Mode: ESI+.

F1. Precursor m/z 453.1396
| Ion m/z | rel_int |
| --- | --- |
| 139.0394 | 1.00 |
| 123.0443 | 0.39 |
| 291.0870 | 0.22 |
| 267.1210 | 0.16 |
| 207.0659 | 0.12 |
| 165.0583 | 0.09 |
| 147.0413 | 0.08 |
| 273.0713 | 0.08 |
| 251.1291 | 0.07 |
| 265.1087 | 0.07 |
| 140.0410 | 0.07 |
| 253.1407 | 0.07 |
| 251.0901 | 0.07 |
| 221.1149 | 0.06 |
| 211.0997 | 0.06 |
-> Peaks explained: 291.0870 C15H15O6+, 251.1291 C14H19O4+, 207.0659 C11H11O4+, 139.0394 C7H7O3+. [M+H]+ of C21H24O11; a weak lead is Catechin 7-O-glucopyranoside, OCC1OC(Oc2cc(O)c3c(c2)OC(c2ccc(O)c(O)c2)C(O)C3)C(O)C(O)C1O or something close to it. Class: Flavonoids. Confidence 0.52. Retention time: 2.6 min.
Chance of each structure for C21H24O11 [M+H]+: 40% Catechin 7-O-glucopyranoside, OCC1OC(Oc2cc(O)c3c(c2)OC(c2ccc(O)c(O)c2)C(O)C3)C(O)C(O)C1O; 17% Catechin-5-O-glucoside, OCC1OC(Oc2cc(O)cc3c2CC(O)C(c2ccc(O)c(O)c2)O3)C(O)C(O)C1O; 7% Catechin 4'-O-glucopyranoside, OCC1OC(Oc2ccc(C3Oc4cc(O)cc(O)c4CC3O)cc2O)C(O)C(O)C1O; 5% Catechin 3'-glucoside, OCC1OC(Oc2cc(C3Oc4cc(O)cc(O)c4CC3O)ccc2O)C(O)C(O)C1O; 31% other

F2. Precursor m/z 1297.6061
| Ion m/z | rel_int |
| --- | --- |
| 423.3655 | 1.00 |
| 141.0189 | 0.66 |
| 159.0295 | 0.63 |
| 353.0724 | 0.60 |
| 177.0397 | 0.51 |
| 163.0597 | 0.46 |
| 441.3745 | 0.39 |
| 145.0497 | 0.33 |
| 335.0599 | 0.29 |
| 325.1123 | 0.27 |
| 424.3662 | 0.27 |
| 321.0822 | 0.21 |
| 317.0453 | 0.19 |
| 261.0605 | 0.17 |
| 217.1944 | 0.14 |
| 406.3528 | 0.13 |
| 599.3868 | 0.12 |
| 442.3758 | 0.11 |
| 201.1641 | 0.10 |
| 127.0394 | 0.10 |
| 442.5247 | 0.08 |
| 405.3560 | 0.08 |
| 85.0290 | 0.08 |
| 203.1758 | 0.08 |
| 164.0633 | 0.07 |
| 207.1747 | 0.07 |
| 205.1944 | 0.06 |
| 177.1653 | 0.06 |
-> Peaks explained: 159.0295 C6H7O5+, 141.0189 C6H5O4+. Ion formula C60H97O30+; adduct and structure open. Confidence 0.99. Retention time: 4.4 min.

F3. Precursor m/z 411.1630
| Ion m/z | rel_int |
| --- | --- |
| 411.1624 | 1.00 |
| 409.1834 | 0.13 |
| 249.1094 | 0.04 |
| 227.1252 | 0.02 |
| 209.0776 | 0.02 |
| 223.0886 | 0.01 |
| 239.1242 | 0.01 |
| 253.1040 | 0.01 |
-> Best ion formula, uncertain: C18H28NaO9+. This scan alone may not settle the call. Retention time: 3.2 min.

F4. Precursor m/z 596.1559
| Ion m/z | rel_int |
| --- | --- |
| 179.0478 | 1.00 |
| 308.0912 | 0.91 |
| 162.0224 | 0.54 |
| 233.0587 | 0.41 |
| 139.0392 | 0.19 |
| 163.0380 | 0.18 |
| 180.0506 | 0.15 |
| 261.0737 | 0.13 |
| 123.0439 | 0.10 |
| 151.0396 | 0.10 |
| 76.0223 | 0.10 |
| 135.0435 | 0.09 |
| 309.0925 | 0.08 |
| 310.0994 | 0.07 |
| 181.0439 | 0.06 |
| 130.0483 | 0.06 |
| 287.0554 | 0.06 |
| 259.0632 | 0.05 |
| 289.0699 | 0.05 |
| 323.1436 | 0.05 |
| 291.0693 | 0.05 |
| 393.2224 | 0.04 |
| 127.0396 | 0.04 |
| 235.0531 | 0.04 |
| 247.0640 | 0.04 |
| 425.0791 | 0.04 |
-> C25H30N3O12S+; most likely C25H29N3O12S as [M+H]+. No structure assigned. This scan alone may not settle the call. Confidence 0.83. Retention time: 3.0 min.
Chance of each structure for C25H29N3O12S [M+H]+: 7% NC(CCC(=O)NC(CSc1cc(C2Oc3cc(O)cc(O)c3CC2O)cc(O)c1O)C(=O)NCC(=O)O)C(=O)O (in silico); 6% NC(CCC(=O)NC(CSc1c(C2Oc3cc(O)cc(O)c3CC2O)ccc(O)c1O)C(=O)NCC(=O)O)C(=O)O (in silico); 87% other

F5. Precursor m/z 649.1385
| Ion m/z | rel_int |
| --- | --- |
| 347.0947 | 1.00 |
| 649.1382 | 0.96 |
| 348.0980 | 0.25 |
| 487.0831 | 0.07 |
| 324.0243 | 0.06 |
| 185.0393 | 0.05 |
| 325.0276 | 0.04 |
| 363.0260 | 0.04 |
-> Likely Quercetin 3-O-sophoroside, O=c1c(OC2OC(CO)C(O)C(O)C2OC2OC(CO)C(O)C(O)C2O)c(-c2ccc(O)c(O)c2)oc2cc(O)cc(O)c12 or a close isomer (C27H30O17, [M+Na]+). Class: Flavonoids. Confidence 0.89. Retention time: 3.5 min.
Chance of each structure for C27H30O17 [M+Na]+: 10% Quercetin 3-gentiobioside, O=c1c(OC2OC(COC3OC(CO)C(O)C(O)C3O)C(O)C(O)C2O)c(-c2ccc(O)c(O)c2)oc2cc(O)cc(O)c12; 3% Quercetin 3-O-sophoroside, O=c1c(OC2OC(CO)C(O)C(O)C2OC2OC(CO)C(O)C(O)C2O)c(-c2ccc(O)c(O)c2)oc2cc(O)cc(O)c12; 87% other

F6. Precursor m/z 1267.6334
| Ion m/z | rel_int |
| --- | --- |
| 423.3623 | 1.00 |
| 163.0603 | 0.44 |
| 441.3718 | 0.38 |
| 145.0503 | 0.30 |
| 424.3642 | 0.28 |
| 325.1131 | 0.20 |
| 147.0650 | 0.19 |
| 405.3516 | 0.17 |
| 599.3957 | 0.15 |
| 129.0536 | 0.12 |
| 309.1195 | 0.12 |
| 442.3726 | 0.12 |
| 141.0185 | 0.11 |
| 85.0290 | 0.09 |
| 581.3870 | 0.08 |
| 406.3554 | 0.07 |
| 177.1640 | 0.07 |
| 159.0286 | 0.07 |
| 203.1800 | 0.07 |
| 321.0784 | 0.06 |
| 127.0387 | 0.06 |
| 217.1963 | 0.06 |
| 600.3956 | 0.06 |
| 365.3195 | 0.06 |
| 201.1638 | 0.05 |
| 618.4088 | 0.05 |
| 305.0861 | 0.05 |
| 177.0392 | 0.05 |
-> Fragments: 423.3623 C30H47O+, 163.0603 C6H11O5+. [M+H]+ of C60H98O28; a weak lead is CC1OC(OC2C(OC3C(OC4CCC5(C)C(CCC6(C)C5CC=C5C7CC(C)(C)CC(OC8OC(CO)C(O)C(O)C8OC8OC(CO)C(O)C(O)C8O)C7(C)CCC56C)C4(C)CO)OC(C(=O)O)C(O)C3O)OC(CO)C(O)C2O)C(O)C(O)C1O or something close to it. Class: Prenol lipids. Confidence 0.51. Retention time: 4.5 min.

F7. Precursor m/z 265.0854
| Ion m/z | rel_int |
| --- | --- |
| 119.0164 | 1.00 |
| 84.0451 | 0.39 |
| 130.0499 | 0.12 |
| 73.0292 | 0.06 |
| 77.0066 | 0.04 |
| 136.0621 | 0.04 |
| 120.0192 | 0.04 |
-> [M+H]+ of C9H16N2O5S, probably Glutamyl-S-methylcysteine, CSCC(NC(=O)CCC(N)C(=O)O)C(=O)O. Class: Carboxylic acids and derivatives. Confidence 0.71. Retention time: 0.3 min.
Chance of each structure for C9H16N2O5S [M+H]+: 71% Glutamyl-S-methylcysteine, CSCC(NC(=O)CCC(N)C(=O)O)C(=O)O; 29% other

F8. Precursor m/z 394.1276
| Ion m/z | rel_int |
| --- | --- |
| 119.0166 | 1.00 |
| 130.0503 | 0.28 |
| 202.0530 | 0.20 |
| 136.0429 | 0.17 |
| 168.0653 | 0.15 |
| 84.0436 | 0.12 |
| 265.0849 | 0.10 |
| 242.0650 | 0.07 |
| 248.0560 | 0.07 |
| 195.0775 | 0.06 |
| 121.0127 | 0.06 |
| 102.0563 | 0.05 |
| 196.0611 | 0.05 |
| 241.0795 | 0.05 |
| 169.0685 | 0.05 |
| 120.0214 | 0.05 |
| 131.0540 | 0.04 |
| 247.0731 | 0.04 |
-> Peaks explained: 195.0775 C9H11N2O3+, 168.0653 C8H10NO3+, 136.0429 C4H10NO2S+, 130.0503 C5H8NO3+, 119.0166 C4H7O2S+, 84.0436 C4H6NO+. [M+H]+ of C14H23N3O8S, probably CSCC(NC(=O)CCC(NC(=O)CCC(N)C(=O)O)C(=O)O)C(=O)O. Class: Carboxylic acids and derivatives. Confidence 0.76. Retention time: 0.4 min.
Chance of each structure for C14H23N3O8S [M+H]+: 76% CSCC(NC(=O)CCC(NC(=O)CCC(N)C(=O)O)C(=O)O)C(=O)O; 24% other

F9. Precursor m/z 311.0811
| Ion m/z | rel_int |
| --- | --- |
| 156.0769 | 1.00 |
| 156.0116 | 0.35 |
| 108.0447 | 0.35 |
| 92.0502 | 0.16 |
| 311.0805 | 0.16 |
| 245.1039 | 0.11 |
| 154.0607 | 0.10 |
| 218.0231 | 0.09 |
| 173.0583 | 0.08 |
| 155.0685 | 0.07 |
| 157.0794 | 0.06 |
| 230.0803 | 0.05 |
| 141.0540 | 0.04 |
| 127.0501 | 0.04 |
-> [M+H]+ of C12H14N4O4S, probably Sulfadimethoxine, COc1cc(NS(=O)(=O)c2ccc(N)cc2)nc(OC)n1. Class: Benzene and substituted derivatives. Confidence 0.79. Retention time: 4.3 min.
Chance of each structure for C12H14N4O4S [M+H]+: 79% Sulfadimethoxine, COc1cc(NS(=O)(=O)c2ccc(N)cc2)nc(OC)n1; 9% sulphamoprine, COc1cc(OC)nc(NS(=O)(=O)c2ccc(N)cc2)n1; 5% Sulfadoxine, COc1ncnc(NS(=O)(=O)c2ccc(N)cc2)c1OC; 7% other

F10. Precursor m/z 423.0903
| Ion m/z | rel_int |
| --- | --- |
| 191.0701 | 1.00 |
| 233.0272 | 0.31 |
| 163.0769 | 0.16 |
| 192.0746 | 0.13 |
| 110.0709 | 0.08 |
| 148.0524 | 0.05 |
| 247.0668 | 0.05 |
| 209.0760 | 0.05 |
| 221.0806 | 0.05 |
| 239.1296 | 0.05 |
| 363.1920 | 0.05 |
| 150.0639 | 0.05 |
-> C17H20NaO11+; most likely C17H20O11 as [M+Na]+. No structure assigned. This scan alone may not settle the call. Confidence 0.90. Retention time: 3.4 min.
Chance of each structure for C17H20O11 [M+Na]+: 12% COc1cc(C=CC(=O)OC(C(=O)O)C(O)C(OC)C(O)C(=O)O)ccc1O; 88% other

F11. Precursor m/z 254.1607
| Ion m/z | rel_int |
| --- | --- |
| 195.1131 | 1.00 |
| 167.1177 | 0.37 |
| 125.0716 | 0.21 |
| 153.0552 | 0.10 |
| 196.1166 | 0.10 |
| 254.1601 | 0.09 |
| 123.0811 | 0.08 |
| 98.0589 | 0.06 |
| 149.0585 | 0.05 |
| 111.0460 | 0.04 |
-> Fragments: 167.1177 C9H15N2O+, 125.0716 C6H9N2O+. [M+H]+ of C11H19N5O2; a weak lead is Verpacamide A, NC(N)=NCCCC1NC(=O)C2CCCN2C1=O or something close to it. Class: Carboxylic acids and derivatives. Confidence 0.66. Retention time: 0.4 min.
Chance of each structure for C11H19N5O2 [M+H]+: 66% Verpacamide A, NC(N)=NCCCC1NC(=O)C2CCCN2C1=O; 34% other

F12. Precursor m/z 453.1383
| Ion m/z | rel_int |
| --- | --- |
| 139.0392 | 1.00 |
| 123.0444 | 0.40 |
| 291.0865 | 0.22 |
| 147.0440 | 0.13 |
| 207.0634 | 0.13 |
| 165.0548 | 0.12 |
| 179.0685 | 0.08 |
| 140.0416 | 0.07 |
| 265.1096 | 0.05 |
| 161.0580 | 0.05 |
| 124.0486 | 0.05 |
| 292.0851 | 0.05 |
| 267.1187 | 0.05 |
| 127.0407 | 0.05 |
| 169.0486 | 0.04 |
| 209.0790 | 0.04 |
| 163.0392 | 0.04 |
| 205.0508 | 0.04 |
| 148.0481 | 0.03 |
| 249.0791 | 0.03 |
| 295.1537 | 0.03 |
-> [M+H]+ of C21H24O11; a weak lead is Catechin 7-O-glucopyranoside, OCC1OC(Oc2cc(O)c3c(c2)OC(c2ccc(O)c(O)c2)C(O)C3)C(O)C(O)C1O or something close to it. Class: Flavonoids. Confidence 0.52. Retention time: 0.8 min.
Chance of each structure for C21H24O11 [M+H]+: 31% Catechin 7-O-glucopyranoside, OCC1OC(Oc2cc(O)c3c(c2)OC(c2ccc(O)c(O)c2)C(O)C3)C(O)C(O)C1O; 17% Catechin-5-O-glucoside, OCC1OC(Oc2cc(O)cc3c2CC(O)C(c2ccc(O)c(O)c2)O3)C(O)C(O)C1O; 7% Catechin 4'-O-glucopyranoside, OCC1OC(Oc2ccc(C3Oc4cc(O)cc(O)c4CC3O)cc2O)C(O)C(O)C1O; 5% Catechin 3'-glucoside, OCC1OC(Oc2cc(C3Oc4cc(O)cc(O)c4CC3O)ccc2O)C(O)C(O)C1O; 40% other

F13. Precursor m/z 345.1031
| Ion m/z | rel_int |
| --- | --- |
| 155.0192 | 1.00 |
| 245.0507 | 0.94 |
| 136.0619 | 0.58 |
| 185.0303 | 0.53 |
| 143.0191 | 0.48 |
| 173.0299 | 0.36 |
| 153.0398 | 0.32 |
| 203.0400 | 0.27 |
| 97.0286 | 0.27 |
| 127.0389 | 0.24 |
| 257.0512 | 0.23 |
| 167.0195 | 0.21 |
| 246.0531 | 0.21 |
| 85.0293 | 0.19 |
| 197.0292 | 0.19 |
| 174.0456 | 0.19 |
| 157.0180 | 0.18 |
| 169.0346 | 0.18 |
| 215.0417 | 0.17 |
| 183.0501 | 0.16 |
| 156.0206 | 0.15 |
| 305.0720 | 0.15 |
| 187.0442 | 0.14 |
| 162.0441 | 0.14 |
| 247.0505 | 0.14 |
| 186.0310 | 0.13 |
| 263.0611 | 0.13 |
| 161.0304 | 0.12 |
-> Losses from the precursor: C6H10O5 to 183.0501. By mass alone: 136.0619 C5H6N5+, 127.0389 C6H7O3+, 97.0286 C5H5O2+. Commonly read as 136.0619 (protonated adenine), though other structures fit. Retention time: 0.2 min.

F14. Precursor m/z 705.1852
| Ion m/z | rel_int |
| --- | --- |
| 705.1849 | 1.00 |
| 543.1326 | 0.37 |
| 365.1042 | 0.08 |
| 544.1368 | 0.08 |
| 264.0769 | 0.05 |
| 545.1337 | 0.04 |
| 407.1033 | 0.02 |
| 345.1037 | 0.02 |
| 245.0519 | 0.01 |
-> Fragments: 545.1337 C17H30NaO18+, 543.1326 C21H28NaO15+, 407.1033 C12H23O15+. Best ion formula, uncertain: C27H38NaO20+. Confidence 0.59. Retention time: 0.2 min.

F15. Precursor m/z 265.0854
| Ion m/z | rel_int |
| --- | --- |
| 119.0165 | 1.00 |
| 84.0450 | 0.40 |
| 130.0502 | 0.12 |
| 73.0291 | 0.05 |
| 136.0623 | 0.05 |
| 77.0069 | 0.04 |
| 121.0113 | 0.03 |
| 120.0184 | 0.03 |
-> [M+H]+ of C9H16N2O5S, probably Glutamyl-S-methylcysteine, CSCC(NC(=O)CCC(N)C(=O)O)C(=O)O. Class: Carboxylic acids and derivatives. Confidence 0.71. Retention time: 0.3 min.
Chance of each structure for C9H16N2O5S [M+H]+: 71% Glutamyl-S-methylcysteine, CSCC(NC(=O)CCC(N)C(=O)O)C(=O)O; 29% other

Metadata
Source given for the study: food metagenome
Instrument: maXis
Sample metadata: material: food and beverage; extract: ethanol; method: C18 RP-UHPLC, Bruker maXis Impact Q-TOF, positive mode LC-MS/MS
Dataset: Global Foodomics dataset 3500
Tags: food
